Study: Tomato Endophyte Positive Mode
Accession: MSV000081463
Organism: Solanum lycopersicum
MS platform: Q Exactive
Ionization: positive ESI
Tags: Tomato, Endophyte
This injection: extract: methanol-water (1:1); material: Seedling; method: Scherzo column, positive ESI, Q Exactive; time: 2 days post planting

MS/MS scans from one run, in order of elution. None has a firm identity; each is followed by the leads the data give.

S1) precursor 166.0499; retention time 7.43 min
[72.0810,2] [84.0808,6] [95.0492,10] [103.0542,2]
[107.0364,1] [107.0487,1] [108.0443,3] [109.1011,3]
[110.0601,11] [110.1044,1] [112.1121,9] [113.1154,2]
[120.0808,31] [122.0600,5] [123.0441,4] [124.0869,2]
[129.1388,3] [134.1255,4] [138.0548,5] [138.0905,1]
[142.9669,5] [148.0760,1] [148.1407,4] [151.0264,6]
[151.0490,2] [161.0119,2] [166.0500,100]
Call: Ion C8H8NO3+, likely [M+H]+ of C8H7NO3; structure open.

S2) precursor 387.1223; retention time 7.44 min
[70.0654,3] [76.0217,8] [C2H6NS+] [76.0395,13] [C2H6NO2+] [88.0216,100] [C3H6NS+]
[167.0702,3] [174.0220,13] [C6H8NO3S+] [191.0485,58] [223.0425,7] [C11H11O3S+ (C5H12N2O4 lost)]
Call: Ion formula probably C16H23N2O7S+. Another ion of the same compound would help confirm this.

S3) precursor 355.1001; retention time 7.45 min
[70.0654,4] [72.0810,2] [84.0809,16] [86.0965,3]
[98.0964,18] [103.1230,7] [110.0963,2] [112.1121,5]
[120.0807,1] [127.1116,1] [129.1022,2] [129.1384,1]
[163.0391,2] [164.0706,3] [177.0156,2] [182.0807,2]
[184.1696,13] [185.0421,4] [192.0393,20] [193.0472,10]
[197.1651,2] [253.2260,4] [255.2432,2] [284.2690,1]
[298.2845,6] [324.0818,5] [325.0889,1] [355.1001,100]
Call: Losses from the precursor: C6H10O5 to 193.0472. By mass alone: 129.1384 C7H17N2+, 129.1022 C6H13N2O+, 120.0807 C8H10N+, 112.1121 C7H14N+, 110.0963 C7H12N+, 103.1230 C5H15N2+, 98.0964 C6H12N+, 86.0965 C5H12N+, 84.0809 C5H10N+, 72.0810 C4H10N+, 70.0654 C4H8N+. Often a marker: 86.0965 (leucine or isoleucine immonium), 84.0809 (lysine or pipecolate immonium), 70.0654 (proline immonium); isomers are possible.

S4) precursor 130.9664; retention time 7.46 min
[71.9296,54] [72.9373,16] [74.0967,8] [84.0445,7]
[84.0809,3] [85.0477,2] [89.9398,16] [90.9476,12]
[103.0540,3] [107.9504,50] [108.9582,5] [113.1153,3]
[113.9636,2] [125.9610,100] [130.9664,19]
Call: Likely inorganic or metal-containing ion.

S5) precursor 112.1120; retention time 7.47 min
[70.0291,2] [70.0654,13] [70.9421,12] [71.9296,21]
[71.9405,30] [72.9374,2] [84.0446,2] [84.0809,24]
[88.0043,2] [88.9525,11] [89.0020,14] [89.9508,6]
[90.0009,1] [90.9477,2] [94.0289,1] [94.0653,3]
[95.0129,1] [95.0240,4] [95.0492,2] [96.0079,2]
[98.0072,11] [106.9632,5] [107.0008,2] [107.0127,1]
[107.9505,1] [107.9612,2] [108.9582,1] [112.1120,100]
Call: Ion formula C7H14N+; adduct and structure open. Another ion of the same compound would help confirm this.

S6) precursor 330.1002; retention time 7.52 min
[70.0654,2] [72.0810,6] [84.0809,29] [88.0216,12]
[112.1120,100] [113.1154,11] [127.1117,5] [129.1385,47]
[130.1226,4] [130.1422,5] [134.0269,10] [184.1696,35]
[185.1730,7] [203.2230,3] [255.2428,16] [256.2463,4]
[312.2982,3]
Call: By mass alone: 129.1385 C7H17N2+, 112.1120 C7H14N+, 84.0809 C5H10N+, 72.0810 C4H10N+. Often a marker: 84.0809 (lysine or pipecolate immonium); isomers are possible.

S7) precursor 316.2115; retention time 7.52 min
[70.0654,4] [C4H8N+] [72.0810,3] [81.0700,5] [C6H9+] [84.0808,12] [C5H10N+]
[85.0649,10] [C5H9O+] [86.0965,7] [C5H12N+] [99.0440,16] [C5H7O2+] [102.0913,18] [C5H12NO+]
[115.0389,13] [C5H7O3+] [123.1167,6] [C9H15+ (C7H15NO5 lost)] [126.0551,3] [144.0654,3]
[159.0652,37] [C7H11O4+ (C9H19NO lost)] [176.0918,18] [C7H14NO4+ (C9H16O lost)] [184.1695,2] [216.1231,88] [C10H18NO4+ (C6H12O lost)]
[316.2115,100] [precursor]
Call: Tentatively COC(=O)CCC(=O)OCCN1C(C)(C)CC(O)CC1(C)C (C16H29NO5, [M+H]+).
Chance of each structure for C16H29NO5 [M+H]+: COC(=O)CCC(=O)OCCN1C(C)(C)CC(O)CC1(C)C, p=65%; C=C(CC(=O)OC)OOCCN1C(C)(C)CC(O)CC1(C)C, p=6%; COC(=O)CCC(=O)OCCN1C(C)(C)CCC(O)C1(C)C, p=3%; something else, p=26%

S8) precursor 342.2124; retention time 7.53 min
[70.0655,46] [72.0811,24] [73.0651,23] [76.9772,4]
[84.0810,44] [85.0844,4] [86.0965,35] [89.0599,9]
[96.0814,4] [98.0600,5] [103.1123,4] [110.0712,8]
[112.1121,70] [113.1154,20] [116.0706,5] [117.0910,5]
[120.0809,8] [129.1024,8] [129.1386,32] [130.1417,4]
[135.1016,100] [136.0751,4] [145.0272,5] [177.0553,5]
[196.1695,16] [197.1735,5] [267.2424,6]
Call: Ranked ion formulas (unconfirmed): C14H32NO8+ 0.50. By mass alone: 135.1016 C6H15O3+, 129.1386 C7H17N2+, 129.1024 C6H13N2O+, 120.0809 C8H10N+, 117.0910 C6H13O2+, 116.0706 C5H10NO2+, 112.1121 C7H14N+, 110.0712 C5H8N3+, 89.0599 C4H9O2+, 86.0965 C5H12N+, 84.0810 C5H10N+, 73.0651 C4H9O+, 72.0811 C4H10N+, 70.0655 C4H8N+. Often a marker: 86.0965 (leucine or isoleucine immonium), 84.0810 (lysine or pipecolate immonium), 70.0655 (proline immonium); isomers are possible.

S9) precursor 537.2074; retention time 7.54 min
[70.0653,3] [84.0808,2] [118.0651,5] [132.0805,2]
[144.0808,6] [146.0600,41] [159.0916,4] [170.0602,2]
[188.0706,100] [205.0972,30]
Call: Ranked ion formulas (unconfirmed): C25H33N2O11+ 0.38. By mass alone: 144.0808 C10H10N+.

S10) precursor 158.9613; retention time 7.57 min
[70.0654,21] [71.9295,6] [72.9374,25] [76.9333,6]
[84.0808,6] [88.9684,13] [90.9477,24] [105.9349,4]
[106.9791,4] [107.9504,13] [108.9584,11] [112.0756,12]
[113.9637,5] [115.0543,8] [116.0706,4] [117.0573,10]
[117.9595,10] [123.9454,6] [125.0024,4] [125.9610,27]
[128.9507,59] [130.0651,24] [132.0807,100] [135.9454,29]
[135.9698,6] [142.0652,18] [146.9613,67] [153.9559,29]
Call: Likely inorganic or metal-containing ion.

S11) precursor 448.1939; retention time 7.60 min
[111.0553,5] [C5H7N2O+] [120.0444,8] [C7H6NO+] [126.0662,4] [132.0444,15] [C8H6NO+]
[134.0600,6] [C8H8NO+] [151.0614,5] [C6H7N4O+] [168.0881,3] [202.0974,11] [C11H12N3O+]
[216.1135,4] [C12H14N3O+] [230.0923,11] [C12H12N3O2+] [232.1080,3] [242.0917,3]
[257.1034,4] [C13H13N4O2+ (C6H13N3O4 lost)] [259.1187,100] [277.1292,3] [284.1136,5]
[301.1399,10] [302.1241,44] [C14H16N5O3+ (C5H10N2O3 lost)] [319.1511,3] [406.1722,16] [C18H24N5O6+ (CH2N2 lost)]
[448.1940,91] [precursor]
Call: Tentatively NC1=NC2NCC(CNc3ccc(C(=O)NC(CCC(=O)O)C(=O)O)cc3)NC2C(=O)N1 (C19H25N7O6, [M+H]+).
Chance of each structure for C19H25N7O6 [M+H]+: NC1=NC2NCC(CNc3ccc(C(=O)NC(CCC(=O)O)C(=O)O)cc3)NC2C(=O)N1, p=59%; something else, p=41%

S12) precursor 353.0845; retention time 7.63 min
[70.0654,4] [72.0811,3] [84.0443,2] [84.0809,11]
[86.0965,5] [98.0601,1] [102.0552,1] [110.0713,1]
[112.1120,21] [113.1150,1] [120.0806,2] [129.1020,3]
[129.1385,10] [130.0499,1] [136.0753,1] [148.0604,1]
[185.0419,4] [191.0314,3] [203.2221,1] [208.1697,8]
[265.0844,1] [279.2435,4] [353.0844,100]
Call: Ranked ion formulas (unconfirmed): C16H22BrN2O2+ 0.10. Losses from the precursor: C6H10O5 to 191.0314. By mass alone: 129.1385 C7H17N2+, 120.0806 C8H10N+, 112.1120 C7H14N+, 86.0965 C5H12N+, 84.0809 C5H10N+, 84.0443 C4H6NO+, 72.0811 C4H10N+, 70.0654 C4H8N+. Often a marker: 86.0965 (leucine or isoleucine immonium), 84.0809 (lysine or pipecolate immonium), 70.0654 (proline immonium); isomers are possible.

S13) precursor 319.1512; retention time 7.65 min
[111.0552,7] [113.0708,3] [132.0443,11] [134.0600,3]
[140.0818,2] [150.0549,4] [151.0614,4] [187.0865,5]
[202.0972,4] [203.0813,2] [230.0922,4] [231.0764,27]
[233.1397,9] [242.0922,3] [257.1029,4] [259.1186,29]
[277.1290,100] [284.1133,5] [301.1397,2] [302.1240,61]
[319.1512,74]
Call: Ranked ion formulas (unconfirmed): C14H19N6O3+ 0.72; C13H23N2O7+ 0.28. If right, neutral C14H18N6O3, [M+H]+. If C14H19N6O3+: fragment formulas: 302.1240 C14H16N5O3+, 284.1133 C14H14N5O2+, 277.1290 C13H17N4O3+, 259.1186 C13H15N4O2+, 233.1397 C12H17N4O+, 231.0764 C12H11N2O3+, 230.0922 C12H12N3O2+, 187.0865 C11H11N2O+, 151.0614 C6H7N4O+, 150.0549 C8H8NO2+, 132.0443 C8H6NO+, 111.0552 C5H7N2O+. Losses from the precursor: NH3 to 302.1240.

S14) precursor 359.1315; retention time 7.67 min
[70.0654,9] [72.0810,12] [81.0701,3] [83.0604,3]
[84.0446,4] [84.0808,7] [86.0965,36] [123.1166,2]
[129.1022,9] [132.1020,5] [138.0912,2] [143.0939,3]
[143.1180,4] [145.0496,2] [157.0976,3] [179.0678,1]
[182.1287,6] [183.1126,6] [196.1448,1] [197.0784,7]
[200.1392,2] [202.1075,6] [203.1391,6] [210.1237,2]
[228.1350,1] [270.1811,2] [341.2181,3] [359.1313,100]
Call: Losses from the precursor: C6H10O5 to 197.0784. By mass alone: 143.1180 C7H15N2O+, 132.1020 C6H14NO2+, 86.0965 C5H12N+, 84.0808 C5H10N+, 84.0446 C4H6NO+, 83.0604 C4H7N2+, 81.0701 C6H9+, 72.0810 C4H10N+, 70.0654 C4H8N+. Often a marker: 86.0965 (leucine or isoleucine immonium), 84.0808 (lysine or pipecolate immonium), 70.0654 (proline immonium); isomers are possible.

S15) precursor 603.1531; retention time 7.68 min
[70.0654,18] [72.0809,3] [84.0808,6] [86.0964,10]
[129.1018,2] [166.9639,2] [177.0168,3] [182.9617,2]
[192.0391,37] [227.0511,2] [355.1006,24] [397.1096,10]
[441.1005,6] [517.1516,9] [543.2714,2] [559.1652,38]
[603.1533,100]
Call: Losses from the precursor: CO2 to 559.1652, C3H2O3 to 517.1516, C6H10O5 to 441.1005. By mass alone: 86.0964 C5H12N+, 84.0808 C5H10N+, 72.0809 C4H10N+, 70.0654 C4H8N+. Often a marker: 86.0964 (leucine or isoleucine immonium), 84.0808 (lysine or pipecolate immonium), 70.0654 (proline immonium); isomers are possible.

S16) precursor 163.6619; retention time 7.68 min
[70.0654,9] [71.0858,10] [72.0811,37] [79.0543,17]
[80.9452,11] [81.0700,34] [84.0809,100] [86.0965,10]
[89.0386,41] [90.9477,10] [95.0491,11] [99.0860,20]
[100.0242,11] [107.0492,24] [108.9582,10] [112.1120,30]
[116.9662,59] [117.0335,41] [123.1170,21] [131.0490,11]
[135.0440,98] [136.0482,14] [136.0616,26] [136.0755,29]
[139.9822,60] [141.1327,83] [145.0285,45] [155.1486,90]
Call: Not annotated.

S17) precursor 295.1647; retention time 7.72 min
[81.0700,59] [C6H9+] [84.0809,50] [C5H10N+] [85.0648,22] [C5H9O+] [86.0965,9] [C5H12N+]
[91.0543,8] [C7H7+] [95.0855,12] [C7H11+] [99.0440,33] [C5H7O2+ (C10H16N2O2 lost)] [102.0913,23] [C5H12NO+ (C10H11NO3 lost)]
[115.0389,10] [C5H7O3+ (C10H16N2O lost)] [119.0491,9] [C8H7O+ (C7H16N2O3 lost)] [123.1168,83] [C9H15+ (C6H8N2O4 lost)] [124.1203,9]
[126.0549,10] [C6H8NO2+ (C9H15NO2 lost)] [136.0757,77] [C8H10NO+ (C7H13NO3 lost)] [143.0941,86] [145.0495,55] [C6H9O4+ (C9H14N2 lost)]
[159.0653,23] [C7H11O4+ (C8H12N2 lost)] [162.0763,8] [C6H12NO4+ (C9H11N lost)] [169.0971,9] [C8H13N2O2+ (C7H10O2 lost)] [184.1332,17] [C10H18NO2+ (C5H5NO2 lost)]
[190.1245,16] [193.1386,11] [202.1072,100] [C9H16NO4+ (C6H7N lost)] [203.1108,11]
[216.1232,37] [C10H18NO4+ (C5H5N lost)] [227.1390,13] [C11H19N2O3+ (C4H4O lost)] [245.1494,18] [C11H21N2O4+ (C4H2 lost)] [250.1544,21]
Call: Ion formula probably C15H23N2O4+.

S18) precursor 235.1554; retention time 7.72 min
[72.0811,5] [C4H10N+ (C8H9N3O lost)] [95.0492,2] [97.0760,2] [98.0600,3]
[105.0335,89] [C7H5O+ benzoyl] [114.1028,2] [115.0866,19] [C5H11N2O+ (C7H8N2 lost)] [122.0600,3]
[134.0600,6] [C8H8NO+ (C4H11N3 lost)] [175.1230,51] [C11H15N2+ (CH4N2O lost)] [176.1071,80] [C11H14NO+ (CH5N3 lost)] [193.1331,4] [C11H17N2O+ (CH2N2 lost)]
[218.1290,31] [C12H16N3O+ (NH3 lost)] [235.1553,100] [precursor]
Call: Likely benzoylagmatine, N=C(N)NCCCCNC(=O)c1ccccc1 (C12H18N4O, [M+H]+).
Chance of each structure for C12H18N4O [M+H]+: benzoylagmatine, N=C(N)NCCCCNC(=O)c1ccccc1, p=74%; something else, p=26%

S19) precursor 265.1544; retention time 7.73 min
[72.0810,100] [C4H10N+ (C10H11NO3 lost)] [120.0808,14] [C8H10N+ (C6H11NO3 lost)] [166.0863,15] [C9H12NO2+ (C5H9NO lost)] [177.0547,2]
[265.1545,4] [precursor]
Call: Likely Valylphenylalanine, CC(C)C(N)C(=O)NC(Cc1ccccc1)C(=O)O or a close isomer (C14H20N2O3, [M+H]+).
Chance of each structure for C14H20N2O3 [M+H]+: Valylphenylalanine, CC(C)C(N)C(=O)NC(Cc1ccccc1)C(=O)O, p=77%; something else, p=23%
